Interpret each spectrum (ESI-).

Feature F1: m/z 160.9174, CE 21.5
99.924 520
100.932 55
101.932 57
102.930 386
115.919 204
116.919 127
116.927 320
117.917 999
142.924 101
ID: Reads as inorganic or metal-containing ion. The spectrum may be mixed. tR 323 s.

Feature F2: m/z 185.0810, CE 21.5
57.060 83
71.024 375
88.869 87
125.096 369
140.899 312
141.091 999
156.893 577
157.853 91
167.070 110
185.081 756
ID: Precursor loses H2O to 167.070, CO2 to 141.091. No formula scored well. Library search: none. tR 323 s.

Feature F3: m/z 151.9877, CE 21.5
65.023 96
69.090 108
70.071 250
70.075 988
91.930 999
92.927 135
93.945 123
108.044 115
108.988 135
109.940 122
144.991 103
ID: Reads as inorganic or metal-containing ion. A better scan would help confirm this. tR 324 s.

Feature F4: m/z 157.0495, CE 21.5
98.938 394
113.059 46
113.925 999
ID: Reads as inorganic or metal-containing ion. The spectrum may be mixed. tR 323 s.

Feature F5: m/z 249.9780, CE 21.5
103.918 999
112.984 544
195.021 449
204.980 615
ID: Reads as inorganic or metal-containing ion. The spectrum may be mixed. tR 324 s.

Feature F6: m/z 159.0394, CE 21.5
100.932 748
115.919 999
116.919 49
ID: Reads as inorganic or metal-containing ion. The spectrum may be mixed. tR 322 s.

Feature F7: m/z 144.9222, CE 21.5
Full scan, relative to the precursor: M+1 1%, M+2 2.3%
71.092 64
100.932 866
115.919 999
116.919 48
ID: Reads as inorganic or metal-containing ion. tR 323 s.

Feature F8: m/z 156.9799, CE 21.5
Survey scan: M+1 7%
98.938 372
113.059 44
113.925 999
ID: Reads as inorganic or metal-containing ion. tR 323 s.

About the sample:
Species: Solanum lycopersicum
MS platform: Thermo Q Exactive Plus Orbitrap
Treatment: hypoxia (48 h waterlogging)
Strain: Moneymaker
Material: roots
Extract: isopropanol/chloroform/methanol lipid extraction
Method: C30 reversed phase, negative mode
Sample metadata: chromatography: Reversed phase; Thermo Accucore C30 (150 x 2.1mm,2.6um)
Dataset: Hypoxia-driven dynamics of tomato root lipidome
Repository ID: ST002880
